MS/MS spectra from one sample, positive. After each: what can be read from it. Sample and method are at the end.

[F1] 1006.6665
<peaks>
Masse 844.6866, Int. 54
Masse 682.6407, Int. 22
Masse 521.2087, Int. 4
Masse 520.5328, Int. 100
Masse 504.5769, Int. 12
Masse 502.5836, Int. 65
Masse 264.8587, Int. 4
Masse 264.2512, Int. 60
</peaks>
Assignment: Ion formula C52H96NO17+; adduct and structure open. This scan alone may not settle the call. Some main peaks are unassigned, so the spectrum may be mixed. Eluted at 51.2 min.

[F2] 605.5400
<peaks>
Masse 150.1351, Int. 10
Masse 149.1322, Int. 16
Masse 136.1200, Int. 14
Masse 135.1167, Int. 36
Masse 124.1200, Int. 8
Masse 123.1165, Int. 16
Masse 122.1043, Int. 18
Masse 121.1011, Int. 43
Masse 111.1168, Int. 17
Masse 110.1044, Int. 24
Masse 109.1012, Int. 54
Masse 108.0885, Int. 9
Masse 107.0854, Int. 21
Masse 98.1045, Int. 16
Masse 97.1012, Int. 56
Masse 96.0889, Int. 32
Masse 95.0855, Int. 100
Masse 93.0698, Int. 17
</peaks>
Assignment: By mass alone: 149.1322 C11H17+, 135.1167 C10H15+, 123.1165 C9H15+, 121.1011 C9H13+, 111.1168 C8H15+, 109.1012 C8H13+, 107.0854 C8H11+, 97.1012 C7H13+, 95.0855 C7H11+, 93.0698 C7H9+. No confident formula. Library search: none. Eluted at 51.3 min.

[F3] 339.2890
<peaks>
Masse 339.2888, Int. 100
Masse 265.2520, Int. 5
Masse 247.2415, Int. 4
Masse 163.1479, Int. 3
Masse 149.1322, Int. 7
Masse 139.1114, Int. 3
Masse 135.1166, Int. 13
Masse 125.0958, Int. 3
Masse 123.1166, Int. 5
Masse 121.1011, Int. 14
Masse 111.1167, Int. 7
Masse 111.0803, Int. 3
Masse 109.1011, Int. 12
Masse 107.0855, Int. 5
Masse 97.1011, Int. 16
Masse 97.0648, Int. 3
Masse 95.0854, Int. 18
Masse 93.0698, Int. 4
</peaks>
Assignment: Likely formula C21H40O4 ([M+H-H2O]+, ion C21H39O3+). (p = 0.84). Eluted at 51.6 min.
Assigned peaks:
339.2888 = C21H39O3+ precursor
265.2520 = C18H33O+
247.2415 = C18H31+
163.1479 = C12H19+
149.1322 = C11H17+
139.1114 = C9H15O+
135.1166 = C10H15+
125.0958 = C8H13O+
123.1166 = C9H15+
121.1011 = C9H13+
111.1167 = C8H15+
111.0803 = C7H11O+
109.1011 = C8H13+
107.0855 = C8H11+
97.1011 = C7H13+
97.0648 = C6H9O+
95.0854 = C7H11+
93.0698 = C7H9+

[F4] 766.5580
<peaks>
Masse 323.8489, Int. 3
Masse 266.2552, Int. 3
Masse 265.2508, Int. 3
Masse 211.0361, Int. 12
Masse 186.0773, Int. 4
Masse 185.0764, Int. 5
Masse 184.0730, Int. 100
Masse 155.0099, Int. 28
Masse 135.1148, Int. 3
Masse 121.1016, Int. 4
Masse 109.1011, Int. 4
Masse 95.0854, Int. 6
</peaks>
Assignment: Tentatively the lipid PE 35:0;O2 (C40H80NO10P, [M+H]+). (p = 0.64). Eluted at 51.7 min.
Assigned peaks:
211.0361 = C6H12O6P+
184.0730 = C5H15NO4P+
155.0099 = C3H8O5P+
109.1011 = C8H13+
95.0854 = C7H11+

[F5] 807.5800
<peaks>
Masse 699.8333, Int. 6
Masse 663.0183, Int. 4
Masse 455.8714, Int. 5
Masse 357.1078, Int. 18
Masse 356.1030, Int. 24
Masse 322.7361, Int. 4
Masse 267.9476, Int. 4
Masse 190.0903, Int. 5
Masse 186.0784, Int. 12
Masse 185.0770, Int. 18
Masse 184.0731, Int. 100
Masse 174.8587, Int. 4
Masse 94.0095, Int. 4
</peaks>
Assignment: Likely the lipid PC 34:2;O2 (C42H80NO10P, [M+NH4]+). This scan alone may not settle the call. (p = 0.71). Eluted at 51.7 min.
Assigned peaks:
184.0731 = C5H15NO4P+

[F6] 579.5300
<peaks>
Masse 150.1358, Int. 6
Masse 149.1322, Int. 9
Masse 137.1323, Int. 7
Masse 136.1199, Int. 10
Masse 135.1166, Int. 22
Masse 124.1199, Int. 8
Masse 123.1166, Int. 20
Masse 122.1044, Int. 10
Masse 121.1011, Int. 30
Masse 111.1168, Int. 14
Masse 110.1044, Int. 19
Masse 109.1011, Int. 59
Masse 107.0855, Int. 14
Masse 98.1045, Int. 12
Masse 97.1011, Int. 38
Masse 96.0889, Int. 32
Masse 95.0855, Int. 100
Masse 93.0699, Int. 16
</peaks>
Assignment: By mass alone: 149.1322 C11H17+, 137.1323 C10H17+, 135.1166 C10H15+, 123.1166 C9H15+, 121.1011 C9H13+, 111.1168 C8H15+, 109.1011 C8H13+, 107.0855 C8H11+, 97.1011 C7H13+, 95.0855 C7H11+, 93.0699 C7H9+. Formula candidates: C37H71O4+, score 0.09. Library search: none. Eluted at 51.8 min.

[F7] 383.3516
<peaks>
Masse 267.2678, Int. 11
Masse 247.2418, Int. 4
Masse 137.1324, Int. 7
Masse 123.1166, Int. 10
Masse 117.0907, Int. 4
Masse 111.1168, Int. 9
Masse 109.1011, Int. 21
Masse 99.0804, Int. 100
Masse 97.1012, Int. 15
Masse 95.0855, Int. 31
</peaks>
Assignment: Likely formula C24H46O3 ([M+H]+, ion C24H47O3+). (p = 0.89). Eluted at 51.8 min.
Assigned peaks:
267.2678 = C18H35O+
137.1324 = C10H17+
123.1166 = C9H15+
117.0907 = C6H13O2+
111.1168 = C8H15+
109.1011 = C8H13+
99.0804 = C6H11O+
97.1012 = C7H13+
95.0855 = C7H11+

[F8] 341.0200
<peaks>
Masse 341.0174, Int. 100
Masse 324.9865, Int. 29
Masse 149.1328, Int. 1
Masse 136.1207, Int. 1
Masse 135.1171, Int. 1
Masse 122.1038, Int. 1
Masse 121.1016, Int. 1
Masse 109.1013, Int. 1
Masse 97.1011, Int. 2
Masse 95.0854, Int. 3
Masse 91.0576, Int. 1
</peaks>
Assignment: By mass alone: 97.1011 C7H13+, 95.0854 C7H11+. No confident formula. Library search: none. Eluted at 51.9 min.

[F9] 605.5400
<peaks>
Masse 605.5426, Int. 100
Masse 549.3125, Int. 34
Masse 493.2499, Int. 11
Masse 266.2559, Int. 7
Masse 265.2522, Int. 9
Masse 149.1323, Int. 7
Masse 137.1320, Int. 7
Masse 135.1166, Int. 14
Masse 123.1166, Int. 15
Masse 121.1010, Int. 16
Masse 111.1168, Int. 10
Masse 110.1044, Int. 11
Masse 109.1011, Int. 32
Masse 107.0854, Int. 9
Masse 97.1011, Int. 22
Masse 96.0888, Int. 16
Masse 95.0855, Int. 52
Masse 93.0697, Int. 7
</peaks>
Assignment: By mass alone: 149.1323 C11H17+, 137.1320 C10H17+, 135.1166 C10H15+, 123.1166 C9H15+, 121.1010 C9H13+, 111.1168 C8H15+, 109.1011 C8H13+, 107.0854 C8H11+, 97.1011 C7H13+, 95.0855 C7H11+, 93.0697 C7H9+. No confident formula. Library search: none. Eluted at 52.3 min.

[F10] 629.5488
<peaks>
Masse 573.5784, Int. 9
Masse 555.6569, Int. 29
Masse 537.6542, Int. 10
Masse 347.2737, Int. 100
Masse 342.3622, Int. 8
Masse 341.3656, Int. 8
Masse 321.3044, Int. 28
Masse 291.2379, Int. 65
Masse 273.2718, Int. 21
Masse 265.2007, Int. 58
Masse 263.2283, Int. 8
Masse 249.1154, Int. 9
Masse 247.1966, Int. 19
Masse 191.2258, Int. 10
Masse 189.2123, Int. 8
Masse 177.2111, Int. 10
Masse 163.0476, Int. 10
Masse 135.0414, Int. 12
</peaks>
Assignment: Ion formula C41H73O4+; adduct and structure open. This scan alone may not settle the call. Some main peaks are unassigned, so the spectrum may be mixed. Eluted at 52.4 min.

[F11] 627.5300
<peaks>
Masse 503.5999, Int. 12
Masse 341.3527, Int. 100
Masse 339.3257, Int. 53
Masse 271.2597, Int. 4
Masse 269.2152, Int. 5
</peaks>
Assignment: Best ion formula, uncertain: C41H71O4+. This scan alone may not settle the call. Some main peaks are unassigned, so the spectrum may be mixed. Eluted at 52.5 min.

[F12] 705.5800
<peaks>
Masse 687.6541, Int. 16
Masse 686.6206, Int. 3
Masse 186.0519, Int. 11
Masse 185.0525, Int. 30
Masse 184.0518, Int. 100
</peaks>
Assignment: Best ion formula, uncertain: C40H82O7P+. This scan alone may not settle the call. Eluted at 52.7 min.

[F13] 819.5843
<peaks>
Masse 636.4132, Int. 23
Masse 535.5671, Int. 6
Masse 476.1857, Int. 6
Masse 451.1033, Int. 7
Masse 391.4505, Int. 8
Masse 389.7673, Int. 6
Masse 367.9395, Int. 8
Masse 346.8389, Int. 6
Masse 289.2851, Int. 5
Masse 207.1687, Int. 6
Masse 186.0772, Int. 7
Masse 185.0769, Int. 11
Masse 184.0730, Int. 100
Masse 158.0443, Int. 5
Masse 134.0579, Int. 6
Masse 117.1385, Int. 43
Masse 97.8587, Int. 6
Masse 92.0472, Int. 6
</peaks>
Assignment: Tentatively the lipid PS 37:2 (C43H80NO10P, [M+NH4]+). (p = 0.51). Eluted at 53.0 min.
Assigned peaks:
289.2851 = C16H37N2O2+
207.1687 = C9H23N2O3+
184.0730 = C5H15NO4P+
158.0443 = C6H8NO4+
117.1385 = C6H17N2+

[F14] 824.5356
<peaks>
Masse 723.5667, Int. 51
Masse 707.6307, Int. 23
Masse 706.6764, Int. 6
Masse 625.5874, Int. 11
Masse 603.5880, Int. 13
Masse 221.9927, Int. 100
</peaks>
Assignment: Likely formula C43H80NO10P ([M+Na]+, ion C43H80NNaO10P+). Likely class: Glycerophospholipids. This scan alone may not settle the call. (p = 0.90). Eluted at 53.1 min.
Possible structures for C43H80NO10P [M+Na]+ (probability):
0.21 CCCCCCCCC=CCCCCCCCC(=O)OCC(COP(=O)(O)OCC(N)C(=O)OC)OC(=O)CCCCCCCC=CCCCCCCCC
0.04 CCCCCCCCC=CCCCCCCCC(=O)OCC(COP(=O)(O)OCCNCC(=O)O)OC(=O)CCCCCCCC=CCCCCCCCC (in silico)
0.75 not listed
Assigned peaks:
625.5874 = C41H78NaO2+
221.9927 = C7H6NNaO4P+

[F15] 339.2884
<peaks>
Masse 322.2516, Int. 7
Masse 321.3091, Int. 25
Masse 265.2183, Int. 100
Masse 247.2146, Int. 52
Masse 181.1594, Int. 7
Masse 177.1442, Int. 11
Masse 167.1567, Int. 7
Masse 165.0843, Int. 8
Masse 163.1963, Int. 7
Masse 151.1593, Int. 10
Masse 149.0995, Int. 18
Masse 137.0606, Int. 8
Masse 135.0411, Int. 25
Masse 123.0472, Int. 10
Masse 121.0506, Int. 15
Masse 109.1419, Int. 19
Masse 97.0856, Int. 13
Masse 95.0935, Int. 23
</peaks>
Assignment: Ion formula C21H39O3+; adduct and structure open. This scan alone may not settle the call. Some main peaks are unassigned, so the spectrum may be mixed. Eluted at 53.4 min.

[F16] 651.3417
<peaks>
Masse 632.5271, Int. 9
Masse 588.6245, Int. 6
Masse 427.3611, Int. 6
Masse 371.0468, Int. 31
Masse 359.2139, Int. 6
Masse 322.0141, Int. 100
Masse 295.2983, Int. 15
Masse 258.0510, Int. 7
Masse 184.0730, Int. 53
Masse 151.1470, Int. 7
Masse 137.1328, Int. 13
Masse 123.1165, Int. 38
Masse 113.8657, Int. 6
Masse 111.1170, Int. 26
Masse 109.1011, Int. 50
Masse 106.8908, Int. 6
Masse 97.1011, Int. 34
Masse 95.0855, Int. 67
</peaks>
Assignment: By mass alone: 137.1328 C10H17+, 123.1165 C9H15+, 111.1170 C8H15+, 109.1011 C8H13+, 97.1011 C7H13+, 95.0855 C7H11+. No confident formula. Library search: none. Eluted at 53.5 min.

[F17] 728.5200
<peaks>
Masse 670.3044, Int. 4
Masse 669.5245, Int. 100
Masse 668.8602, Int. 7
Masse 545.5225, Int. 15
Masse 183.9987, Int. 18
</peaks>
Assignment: Best ion formula, uncertain: C38H76NNaO8P+. This scan alone may not settle the call. Eluted at 53.6 min.

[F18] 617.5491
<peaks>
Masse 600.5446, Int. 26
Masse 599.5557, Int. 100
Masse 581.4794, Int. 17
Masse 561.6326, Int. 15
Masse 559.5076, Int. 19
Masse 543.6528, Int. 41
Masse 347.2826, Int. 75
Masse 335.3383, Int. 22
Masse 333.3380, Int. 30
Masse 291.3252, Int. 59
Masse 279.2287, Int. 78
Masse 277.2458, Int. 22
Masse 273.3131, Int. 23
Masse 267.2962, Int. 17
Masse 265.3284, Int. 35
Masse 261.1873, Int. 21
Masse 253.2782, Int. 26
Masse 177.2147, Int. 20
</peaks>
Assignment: Best ion formula, uncertain: C40H73O4+. Some main peaks are unassigned, so the spectrum may be mixed. Eluted at 53.7 min.

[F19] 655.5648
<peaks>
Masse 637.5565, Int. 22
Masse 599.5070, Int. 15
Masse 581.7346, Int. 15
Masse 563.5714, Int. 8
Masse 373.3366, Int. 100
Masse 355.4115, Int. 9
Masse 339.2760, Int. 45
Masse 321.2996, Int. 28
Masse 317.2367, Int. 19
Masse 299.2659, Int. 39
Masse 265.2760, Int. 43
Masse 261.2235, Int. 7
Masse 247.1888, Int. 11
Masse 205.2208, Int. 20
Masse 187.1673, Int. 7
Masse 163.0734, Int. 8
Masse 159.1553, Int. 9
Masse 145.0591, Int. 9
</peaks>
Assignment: Best ion formula, uncertain: C43H75O4+. This scan alone may not settle the call. Some main peaks are unassigned, so the spectrum may be mixed. Eluted at 53.8 min.

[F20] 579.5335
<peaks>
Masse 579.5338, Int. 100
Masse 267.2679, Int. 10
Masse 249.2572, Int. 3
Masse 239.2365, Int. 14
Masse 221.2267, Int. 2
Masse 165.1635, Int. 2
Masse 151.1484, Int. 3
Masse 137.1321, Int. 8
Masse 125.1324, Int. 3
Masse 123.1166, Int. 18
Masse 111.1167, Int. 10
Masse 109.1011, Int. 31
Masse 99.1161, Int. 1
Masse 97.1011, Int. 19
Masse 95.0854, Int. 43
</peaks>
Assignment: Best ion formula, uncertain: C37H71O4+. Eluted at 53.8 min.
Assigned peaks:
579.5338 = C37H71O4+ precursor
267.2679 = C18H35O+
249.2572 = C18H33+
239.2365 = C16H31O+
221.2267 = C16H29+
165.1635 = C12H21+
151.1484 = C11H19+
137.1321 = C10H17+
125.1324 = C9H17+
123.1166 = C9H15+
111.1167 = C8H15+
109.1011 = C8H13+
97.1011 = C7H13+
95.0854 = C7H11+

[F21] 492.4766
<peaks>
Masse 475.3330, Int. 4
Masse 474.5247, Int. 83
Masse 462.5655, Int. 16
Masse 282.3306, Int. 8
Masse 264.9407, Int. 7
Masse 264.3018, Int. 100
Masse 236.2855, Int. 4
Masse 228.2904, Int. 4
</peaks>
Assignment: Ion formula C32H62NO2+; adduct and structure open. This scan alone may not settle the call. Some main peaks are unassigned, so the spectrum may be mixed. Eluted at 53.9 min.

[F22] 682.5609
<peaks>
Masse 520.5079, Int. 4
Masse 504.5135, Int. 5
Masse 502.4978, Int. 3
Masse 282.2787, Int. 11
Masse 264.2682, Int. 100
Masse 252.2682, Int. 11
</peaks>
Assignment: Likely the lipid HexCer 34:1;O2 (C40H77NO8, [M+H-H2O]+). (p = 0.73). Eluted at 53.9 min.
Assigned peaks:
520.5079 = C34H66NO2+
504.5135 = C34H66NO+
282.2787 = C18H36NO+
264.2682 = C18H34N+
252.2682 = C17H34N+

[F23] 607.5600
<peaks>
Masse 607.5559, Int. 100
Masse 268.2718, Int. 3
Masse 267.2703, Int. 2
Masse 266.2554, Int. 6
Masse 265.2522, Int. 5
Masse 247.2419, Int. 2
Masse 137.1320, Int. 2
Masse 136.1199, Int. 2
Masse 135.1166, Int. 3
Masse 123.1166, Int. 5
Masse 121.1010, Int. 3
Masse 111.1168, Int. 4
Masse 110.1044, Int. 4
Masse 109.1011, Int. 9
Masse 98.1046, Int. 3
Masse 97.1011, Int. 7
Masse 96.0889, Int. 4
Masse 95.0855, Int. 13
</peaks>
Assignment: By mass alone: 137.1320 C10H17+, 135.1166 C10H15+, 123.1166 C9H15+, 121.1010 C9H13+, 111.1168 C8H15+, 109.1011 C8H13+, 97.1011 C7H13+, 95.0855 C7H11+. No confident formula. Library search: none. Eluted at 54.1 min.

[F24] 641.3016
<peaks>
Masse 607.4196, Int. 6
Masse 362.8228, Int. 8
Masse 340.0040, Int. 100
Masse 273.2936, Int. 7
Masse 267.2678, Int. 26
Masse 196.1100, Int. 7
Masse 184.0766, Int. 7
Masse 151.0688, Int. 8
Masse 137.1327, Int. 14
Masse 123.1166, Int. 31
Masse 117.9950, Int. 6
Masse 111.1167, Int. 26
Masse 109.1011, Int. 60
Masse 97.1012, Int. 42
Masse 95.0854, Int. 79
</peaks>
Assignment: By mass alone: 137.1327 C10H17+, 123.1166 C9H15+, 111.1167 C8H15+, 109.1011 C8H13+, 97.1012 C7H13+, 95.0854 C7H11+. No confident formula. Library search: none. Eluted at 54.4 min.

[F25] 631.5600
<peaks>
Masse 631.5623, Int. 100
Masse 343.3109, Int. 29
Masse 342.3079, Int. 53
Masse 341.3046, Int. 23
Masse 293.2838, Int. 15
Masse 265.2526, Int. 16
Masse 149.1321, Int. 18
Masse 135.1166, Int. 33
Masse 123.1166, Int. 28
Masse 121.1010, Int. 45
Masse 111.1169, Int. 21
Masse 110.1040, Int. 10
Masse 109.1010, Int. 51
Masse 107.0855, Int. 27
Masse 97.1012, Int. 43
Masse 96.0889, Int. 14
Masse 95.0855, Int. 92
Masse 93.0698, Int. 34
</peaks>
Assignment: By mass alone: 149.1321 C11H17+, 135.1166 C10H15+, 123.1166 C9H15+, 121.1010 C9H13+, 111.1169 C8H15+, 109.1010 C8H13+, 107.0855 C8H11+, 97.1012 C7H13+, 95.0855 C7H11+, 93.0698 C7H9+. No confident formula. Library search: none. Eluted at 54.5 min.

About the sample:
Species: Homo sapiens
Instrument: LTQ Orbitrap Velos
Study design: Lipidomics of primary human airway epithelial cells infected with recombinant icMERS-CoV or mock-treated, sampled over a 0 to 48 h time course. The design compares infected with time-matched mock cells to define the host lipid response.
Run details: time: 0 h; treatment: icMERS-CoV infection; material: primary human airway epithelial cells; method: lipidomics, positive mode, LC-MS/MS, LTQ Orbitrap Velos; extract: MPLEx chloroform/methanol, lipid phase
Project: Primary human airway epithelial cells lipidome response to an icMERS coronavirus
